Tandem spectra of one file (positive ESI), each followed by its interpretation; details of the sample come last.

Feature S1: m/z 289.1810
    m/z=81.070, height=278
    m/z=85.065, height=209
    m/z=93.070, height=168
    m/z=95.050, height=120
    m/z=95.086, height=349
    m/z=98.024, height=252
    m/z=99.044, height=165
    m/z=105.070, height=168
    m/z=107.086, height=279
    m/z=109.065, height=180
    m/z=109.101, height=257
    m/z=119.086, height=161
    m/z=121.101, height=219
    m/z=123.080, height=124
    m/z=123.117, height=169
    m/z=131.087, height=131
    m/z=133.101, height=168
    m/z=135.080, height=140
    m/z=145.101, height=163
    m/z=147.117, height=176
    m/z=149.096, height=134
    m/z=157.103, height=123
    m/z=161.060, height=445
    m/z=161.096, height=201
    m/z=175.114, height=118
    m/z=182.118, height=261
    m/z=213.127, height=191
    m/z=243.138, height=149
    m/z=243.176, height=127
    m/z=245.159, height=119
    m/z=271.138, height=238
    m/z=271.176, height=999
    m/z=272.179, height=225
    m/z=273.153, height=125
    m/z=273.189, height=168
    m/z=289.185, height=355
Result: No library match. No formula scored well. Precursor loses CH2O2 to 243.176. Low-mass fragments fit 109.101 C8H13+, 107.086 C8H11+, 95.086 C7H11+, 85.065 C5H9O+, 81.070 C6H9+. Observed at 3.8 min.

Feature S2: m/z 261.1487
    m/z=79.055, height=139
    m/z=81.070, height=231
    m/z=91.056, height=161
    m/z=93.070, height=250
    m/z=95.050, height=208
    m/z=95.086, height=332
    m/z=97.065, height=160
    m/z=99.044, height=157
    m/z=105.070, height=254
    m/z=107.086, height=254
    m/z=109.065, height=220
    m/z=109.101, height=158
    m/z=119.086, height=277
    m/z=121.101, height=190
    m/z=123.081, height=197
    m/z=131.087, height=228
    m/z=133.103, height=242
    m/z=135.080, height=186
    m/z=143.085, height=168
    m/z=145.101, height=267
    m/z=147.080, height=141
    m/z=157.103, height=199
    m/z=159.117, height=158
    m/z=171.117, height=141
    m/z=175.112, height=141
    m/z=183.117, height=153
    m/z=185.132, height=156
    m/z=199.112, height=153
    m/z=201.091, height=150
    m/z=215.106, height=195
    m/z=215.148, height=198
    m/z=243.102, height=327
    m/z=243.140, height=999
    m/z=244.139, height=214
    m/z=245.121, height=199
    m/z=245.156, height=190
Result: Fragments: 145.101 C11H13+, 119.086 C9H11+, 107.086 C8H11+, 105.070 C8H9+, 95.086 C7H11+, 93.070 C7H9+. The ion is C16H21O3+. Observed at 3.4 min.

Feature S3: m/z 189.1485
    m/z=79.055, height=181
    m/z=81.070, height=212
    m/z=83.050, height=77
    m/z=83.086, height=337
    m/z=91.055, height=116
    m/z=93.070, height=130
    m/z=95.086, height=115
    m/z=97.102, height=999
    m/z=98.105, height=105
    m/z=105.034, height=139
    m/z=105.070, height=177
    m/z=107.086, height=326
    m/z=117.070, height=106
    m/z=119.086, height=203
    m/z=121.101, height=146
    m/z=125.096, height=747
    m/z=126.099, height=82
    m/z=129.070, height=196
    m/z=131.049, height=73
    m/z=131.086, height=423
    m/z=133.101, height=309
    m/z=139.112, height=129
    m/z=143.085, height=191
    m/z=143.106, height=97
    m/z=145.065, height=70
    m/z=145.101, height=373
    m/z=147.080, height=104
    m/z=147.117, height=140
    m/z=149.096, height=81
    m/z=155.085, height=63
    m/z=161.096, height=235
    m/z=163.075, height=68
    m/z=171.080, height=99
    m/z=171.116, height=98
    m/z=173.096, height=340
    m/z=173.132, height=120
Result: Fragments: 107.086 C8H11+, 97.102 C7H13+, 83.086 C6H11+, 81.070 C6H9+. Tentative composition C10H21O3+. Observed at 3.7 min.

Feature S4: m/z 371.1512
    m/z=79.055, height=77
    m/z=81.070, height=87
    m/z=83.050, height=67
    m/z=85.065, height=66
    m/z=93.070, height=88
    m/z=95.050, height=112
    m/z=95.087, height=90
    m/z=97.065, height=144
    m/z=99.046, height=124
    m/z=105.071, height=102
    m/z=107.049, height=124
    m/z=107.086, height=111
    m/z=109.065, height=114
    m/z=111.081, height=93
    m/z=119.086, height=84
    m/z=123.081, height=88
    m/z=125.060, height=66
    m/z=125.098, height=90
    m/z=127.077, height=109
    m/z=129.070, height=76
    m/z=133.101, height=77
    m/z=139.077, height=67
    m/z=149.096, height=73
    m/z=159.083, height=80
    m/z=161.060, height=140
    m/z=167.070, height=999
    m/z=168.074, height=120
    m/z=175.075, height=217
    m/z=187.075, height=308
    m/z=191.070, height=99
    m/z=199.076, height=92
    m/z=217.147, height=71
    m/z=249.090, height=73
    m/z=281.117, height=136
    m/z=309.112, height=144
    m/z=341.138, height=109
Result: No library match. No formula scored well. Low-mass fragments fit 109.065 C7H9O+, 107.086 C8H11+, 107.049 C7H7O+, 97.065 C6H9O+, 95.050 C6H7O+. Observed at 3.1 min.

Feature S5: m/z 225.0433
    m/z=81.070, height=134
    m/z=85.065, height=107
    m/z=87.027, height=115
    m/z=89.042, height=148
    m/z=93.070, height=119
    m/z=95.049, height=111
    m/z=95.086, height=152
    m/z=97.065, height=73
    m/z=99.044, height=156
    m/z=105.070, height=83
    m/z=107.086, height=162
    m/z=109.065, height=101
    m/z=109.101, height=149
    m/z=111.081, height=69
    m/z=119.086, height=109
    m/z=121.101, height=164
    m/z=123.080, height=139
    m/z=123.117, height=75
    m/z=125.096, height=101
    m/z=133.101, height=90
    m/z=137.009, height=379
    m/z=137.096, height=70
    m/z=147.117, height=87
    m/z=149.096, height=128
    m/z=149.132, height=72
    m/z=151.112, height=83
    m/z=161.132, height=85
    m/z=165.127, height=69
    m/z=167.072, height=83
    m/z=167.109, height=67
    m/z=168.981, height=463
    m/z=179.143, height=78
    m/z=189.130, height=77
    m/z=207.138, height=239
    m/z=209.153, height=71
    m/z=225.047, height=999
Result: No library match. No formula scored well. Precursor loses C4H8 to 168.981. Low-mass fragments fit 99.044 C5H7O2+, 95.049 C6H7O+, 93.070 C7H9+, 85.065 C5H9O+, 81.070 C6H9+. Observed at 3.6 min.

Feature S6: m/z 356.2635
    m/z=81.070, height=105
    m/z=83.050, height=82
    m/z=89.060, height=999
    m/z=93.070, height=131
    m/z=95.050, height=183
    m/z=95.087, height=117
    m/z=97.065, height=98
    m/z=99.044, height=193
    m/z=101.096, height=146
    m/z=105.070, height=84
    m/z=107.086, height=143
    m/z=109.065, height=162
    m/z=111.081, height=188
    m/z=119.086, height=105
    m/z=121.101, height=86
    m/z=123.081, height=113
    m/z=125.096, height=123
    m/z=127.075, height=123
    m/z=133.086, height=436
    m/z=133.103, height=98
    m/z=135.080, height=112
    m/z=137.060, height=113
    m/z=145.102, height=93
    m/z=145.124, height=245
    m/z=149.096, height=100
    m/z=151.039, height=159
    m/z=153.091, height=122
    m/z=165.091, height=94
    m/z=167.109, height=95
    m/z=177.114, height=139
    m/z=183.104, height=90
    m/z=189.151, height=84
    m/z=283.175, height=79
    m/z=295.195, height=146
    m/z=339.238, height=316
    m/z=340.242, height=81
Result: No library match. No formula scored well. Precursor loses NH3 to 339.238. Low-mass fragments fit 111.081 C7H11O+, 109.065 C7H9O+, 99.044 C5H7O2+, 95.050 C6H7O+, 89.060 C4H9O2+. Commonly read as 89.060 (polyethylene glycol unit), though other structures fit. Observed at 3.2 min.

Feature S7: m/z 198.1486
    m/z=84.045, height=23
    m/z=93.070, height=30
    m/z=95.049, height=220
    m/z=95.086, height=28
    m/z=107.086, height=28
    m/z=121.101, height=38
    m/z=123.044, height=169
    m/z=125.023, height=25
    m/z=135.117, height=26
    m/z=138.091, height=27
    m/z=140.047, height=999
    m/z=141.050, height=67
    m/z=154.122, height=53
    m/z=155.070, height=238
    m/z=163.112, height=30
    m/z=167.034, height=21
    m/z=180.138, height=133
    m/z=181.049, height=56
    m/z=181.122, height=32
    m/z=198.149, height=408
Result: Fragment formulas: 180.138 C11H18NO+, 154.122 C9H16NO+, 95.049 C6H7O+. The ion is C11H20NO2+. Much of the strong signal is not assigned to this ion. Observed at 2.9 min.

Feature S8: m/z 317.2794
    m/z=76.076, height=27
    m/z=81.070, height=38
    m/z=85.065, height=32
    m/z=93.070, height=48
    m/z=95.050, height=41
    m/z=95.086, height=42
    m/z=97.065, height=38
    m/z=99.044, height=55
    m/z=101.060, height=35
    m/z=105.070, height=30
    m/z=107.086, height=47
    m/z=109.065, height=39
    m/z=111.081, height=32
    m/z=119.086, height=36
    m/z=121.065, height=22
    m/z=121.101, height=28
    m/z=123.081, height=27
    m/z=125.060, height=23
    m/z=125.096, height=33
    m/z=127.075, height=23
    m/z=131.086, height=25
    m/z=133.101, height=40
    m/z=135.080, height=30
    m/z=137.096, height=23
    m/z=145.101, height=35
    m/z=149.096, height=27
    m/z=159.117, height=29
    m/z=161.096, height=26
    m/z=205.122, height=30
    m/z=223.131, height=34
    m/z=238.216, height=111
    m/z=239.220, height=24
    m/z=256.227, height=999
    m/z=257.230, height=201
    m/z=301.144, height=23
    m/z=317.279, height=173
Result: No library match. Formula candidates: C17H37N2O3+ (score 0.57, explains 88%). Top candidate: [M+H]+ of C17H36N2O3. Low-mass fragments fit 99.044 C5H7O2+. Observed at 3.0 min.

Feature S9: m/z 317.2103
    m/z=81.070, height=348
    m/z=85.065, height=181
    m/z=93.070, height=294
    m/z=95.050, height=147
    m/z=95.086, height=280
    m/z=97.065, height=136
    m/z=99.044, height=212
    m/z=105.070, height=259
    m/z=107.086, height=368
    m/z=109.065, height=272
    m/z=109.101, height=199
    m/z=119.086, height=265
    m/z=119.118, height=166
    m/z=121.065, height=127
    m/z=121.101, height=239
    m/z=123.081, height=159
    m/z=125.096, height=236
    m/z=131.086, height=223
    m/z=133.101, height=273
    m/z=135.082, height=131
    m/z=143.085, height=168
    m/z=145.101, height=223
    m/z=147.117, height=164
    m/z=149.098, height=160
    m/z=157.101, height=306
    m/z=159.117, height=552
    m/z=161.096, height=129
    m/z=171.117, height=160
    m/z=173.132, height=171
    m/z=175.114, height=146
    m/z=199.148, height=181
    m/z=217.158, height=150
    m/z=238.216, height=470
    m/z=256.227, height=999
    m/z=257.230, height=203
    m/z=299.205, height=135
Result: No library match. No formula scored well. Low-mass fragments fit 159.117 C12H15+, 157.101 C12H13+, 107.086 C8H11+, 93.070 C7H9+, 81.070 C6H9+. Observed at 3.7 min.

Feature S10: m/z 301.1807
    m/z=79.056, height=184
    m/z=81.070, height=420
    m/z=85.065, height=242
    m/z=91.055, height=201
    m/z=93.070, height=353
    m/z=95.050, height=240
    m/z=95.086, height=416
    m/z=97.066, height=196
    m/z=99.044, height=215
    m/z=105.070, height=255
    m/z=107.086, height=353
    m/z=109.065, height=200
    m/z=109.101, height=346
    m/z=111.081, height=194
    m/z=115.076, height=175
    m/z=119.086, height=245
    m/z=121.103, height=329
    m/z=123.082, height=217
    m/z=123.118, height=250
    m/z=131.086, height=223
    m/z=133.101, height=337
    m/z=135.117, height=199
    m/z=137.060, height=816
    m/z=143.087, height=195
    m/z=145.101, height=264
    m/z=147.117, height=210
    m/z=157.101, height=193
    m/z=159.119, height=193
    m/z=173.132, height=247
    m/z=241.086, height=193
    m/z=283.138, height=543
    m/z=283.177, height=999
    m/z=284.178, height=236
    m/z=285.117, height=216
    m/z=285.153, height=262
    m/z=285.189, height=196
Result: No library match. No formula scored well. Low-mass fragments fit 109.101 C8H13+, 107.086 C8H11+, 95.086 C7H11+, 93.070 C7H9+, 81.070 C6H9+. Observed at 3.9 min.

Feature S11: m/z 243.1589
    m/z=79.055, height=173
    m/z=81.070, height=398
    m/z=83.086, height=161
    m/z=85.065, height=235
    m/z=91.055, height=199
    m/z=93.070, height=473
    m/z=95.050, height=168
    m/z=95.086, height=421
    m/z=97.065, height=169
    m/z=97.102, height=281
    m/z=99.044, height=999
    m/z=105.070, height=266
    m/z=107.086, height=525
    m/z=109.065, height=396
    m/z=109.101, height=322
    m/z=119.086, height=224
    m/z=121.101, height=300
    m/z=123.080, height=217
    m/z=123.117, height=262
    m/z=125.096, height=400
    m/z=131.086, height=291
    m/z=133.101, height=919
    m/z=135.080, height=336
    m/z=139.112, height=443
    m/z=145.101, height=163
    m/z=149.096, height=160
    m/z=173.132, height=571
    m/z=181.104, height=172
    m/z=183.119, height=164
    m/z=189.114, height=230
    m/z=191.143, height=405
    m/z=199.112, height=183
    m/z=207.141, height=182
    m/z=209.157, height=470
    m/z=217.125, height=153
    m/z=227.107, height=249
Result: Main product ions: 107.086 C8H11+, 99.044 C5H7O2+. C13H23O4+; most likely C13H22O4 as [M+H]+. No structure assigned. Observed at 3.3 min.

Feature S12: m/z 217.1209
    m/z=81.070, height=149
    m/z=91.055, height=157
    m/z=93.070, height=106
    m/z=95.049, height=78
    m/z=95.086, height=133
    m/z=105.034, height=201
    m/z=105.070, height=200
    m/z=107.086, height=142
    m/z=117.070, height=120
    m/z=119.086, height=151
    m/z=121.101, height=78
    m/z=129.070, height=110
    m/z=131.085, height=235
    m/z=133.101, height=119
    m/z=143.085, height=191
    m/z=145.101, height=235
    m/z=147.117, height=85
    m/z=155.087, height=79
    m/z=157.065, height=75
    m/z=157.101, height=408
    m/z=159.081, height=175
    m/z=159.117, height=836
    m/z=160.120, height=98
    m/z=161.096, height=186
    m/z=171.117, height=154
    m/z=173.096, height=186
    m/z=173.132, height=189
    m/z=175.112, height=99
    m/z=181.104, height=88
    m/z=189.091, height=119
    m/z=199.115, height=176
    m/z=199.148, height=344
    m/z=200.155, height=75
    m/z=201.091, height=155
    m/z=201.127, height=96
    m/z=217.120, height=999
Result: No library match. No formula scored well. Precursor loses C2H4 to 189.091, CO2 to 173.132, CH2O2 to 171.117, C2H4O2 to 157.101. Low-mass fragments fit 159.117 C12H15+, 157.101 C12H13+, 145.101 C11H13+, 131.085 C10H11+, 105.070 C8H9+. Observed at 3.7 min.

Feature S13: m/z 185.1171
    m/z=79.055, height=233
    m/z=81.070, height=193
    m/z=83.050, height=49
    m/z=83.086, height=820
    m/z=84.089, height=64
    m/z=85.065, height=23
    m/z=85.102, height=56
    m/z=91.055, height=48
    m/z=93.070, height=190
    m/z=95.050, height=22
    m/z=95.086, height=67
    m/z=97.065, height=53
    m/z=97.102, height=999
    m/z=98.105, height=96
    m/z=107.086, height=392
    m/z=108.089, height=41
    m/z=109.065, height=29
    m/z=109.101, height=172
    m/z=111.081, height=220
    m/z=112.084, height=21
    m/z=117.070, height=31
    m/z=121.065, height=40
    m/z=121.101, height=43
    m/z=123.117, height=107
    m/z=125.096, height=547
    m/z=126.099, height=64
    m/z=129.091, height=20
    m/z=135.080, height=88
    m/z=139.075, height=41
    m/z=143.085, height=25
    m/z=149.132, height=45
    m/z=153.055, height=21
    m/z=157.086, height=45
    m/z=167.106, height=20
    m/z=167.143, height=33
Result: Assigned ions: 107.086 C8H11+, 97.102 C7H13+, 83.086 C6H11+, 79.055 C6H7+. [M+H-H2O]+ of C10H18O4; best candidate, uncertain: COC(=O)CCCCCCCC(=O)O. Observed at 3.6 min.
Ranked candidates for C10H18O4 [M+H-H2O]+: COC(=O)CCCCCCCC(=O)O 58% | Sebacic acid, O=C(O)CCCCCCCCC(=O)O 6% | none of these 36%

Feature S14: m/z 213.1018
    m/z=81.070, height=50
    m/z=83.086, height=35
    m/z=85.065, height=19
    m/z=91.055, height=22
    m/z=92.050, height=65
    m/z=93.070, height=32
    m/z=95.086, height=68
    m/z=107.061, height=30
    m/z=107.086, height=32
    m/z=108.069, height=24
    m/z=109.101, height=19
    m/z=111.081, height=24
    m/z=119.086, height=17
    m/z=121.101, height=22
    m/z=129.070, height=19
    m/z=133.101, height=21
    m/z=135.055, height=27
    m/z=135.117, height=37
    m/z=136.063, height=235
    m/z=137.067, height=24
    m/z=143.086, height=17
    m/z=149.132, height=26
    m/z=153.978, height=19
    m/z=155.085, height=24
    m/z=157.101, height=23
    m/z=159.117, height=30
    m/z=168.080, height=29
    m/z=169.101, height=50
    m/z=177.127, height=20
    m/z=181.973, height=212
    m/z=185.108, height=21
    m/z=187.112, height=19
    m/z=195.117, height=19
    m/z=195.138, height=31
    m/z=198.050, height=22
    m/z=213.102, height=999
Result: Assigned ions: 92.050 C6H6N+, 81.070 C6H9+. [M+H]+ of C13H12N2O; best candidate, uncertain: N-(4-anilinophenyl)formamide, O=CNc1ccc(Nc2ccccc2)cc1. Observed at 3.8 min.

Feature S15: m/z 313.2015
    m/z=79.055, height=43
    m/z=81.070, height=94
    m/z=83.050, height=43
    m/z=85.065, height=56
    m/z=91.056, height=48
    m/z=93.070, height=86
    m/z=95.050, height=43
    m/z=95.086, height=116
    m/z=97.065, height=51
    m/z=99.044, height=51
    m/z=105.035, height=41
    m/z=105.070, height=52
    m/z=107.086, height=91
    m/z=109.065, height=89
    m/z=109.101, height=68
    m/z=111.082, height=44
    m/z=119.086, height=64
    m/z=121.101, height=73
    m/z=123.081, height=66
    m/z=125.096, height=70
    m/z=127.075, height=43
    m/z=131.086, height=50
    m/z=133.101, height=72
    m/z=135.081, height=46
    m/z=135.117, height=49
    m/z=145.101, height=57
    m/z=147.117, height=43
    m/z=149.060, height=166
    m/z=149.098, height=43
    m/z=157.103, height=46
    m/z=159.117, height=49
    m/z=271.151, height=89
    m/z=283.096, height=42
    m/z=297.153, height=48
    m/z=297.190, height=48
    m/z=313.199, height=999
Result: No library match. No formula scored well. Low-mass fragments fit 109.065 C7H9O+, 107.086 C8H11+, 95.086 C7H11+, 93.070 C7H9+, 81.070 C6H9+. Observed at 3.7 min.

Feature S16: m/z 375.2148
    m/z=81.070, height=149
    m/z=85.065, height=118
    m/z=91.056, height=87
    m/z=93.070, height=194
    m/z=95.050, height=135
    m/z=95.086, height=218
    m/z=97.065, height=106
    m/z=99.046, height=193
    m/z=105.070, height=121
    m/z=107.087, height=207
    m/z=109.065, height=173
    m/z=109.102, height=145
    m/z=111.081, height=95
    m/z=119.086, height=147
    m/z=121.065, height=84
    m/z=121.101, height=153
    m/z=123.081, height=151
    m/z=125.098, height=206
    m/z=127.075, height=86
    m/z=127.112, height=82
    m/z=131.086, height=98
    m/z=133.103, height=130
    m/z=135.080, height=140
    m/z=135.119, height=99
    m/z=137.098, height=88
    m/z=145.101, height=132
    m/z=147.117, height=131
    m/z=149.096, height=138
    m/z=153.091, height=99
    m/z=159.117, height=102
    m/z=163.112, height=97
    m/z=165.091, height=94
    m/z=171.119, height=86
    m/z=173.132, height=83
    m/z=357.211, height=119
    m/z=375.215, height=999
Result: Peaks explained: 109.065 C7H9O+, 95.086 C7H11+, 93.070 C7H9+. Tentative composition C20H32NaO5+. Observed at 4.0 min.

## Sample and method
Species named by the depositors: Bike
MS platform: Q Exactive
Preparation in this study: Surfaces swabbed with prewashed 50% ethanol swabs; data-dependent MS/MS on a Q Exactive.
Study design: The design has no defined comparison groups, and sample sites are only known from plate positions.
Run details: material: swab of bike, helmet or lock surface; setting: bike and helmet surfaces; extract: 50% ethanol swab
Dataset: Wide MS Course Human Habitat Group 1
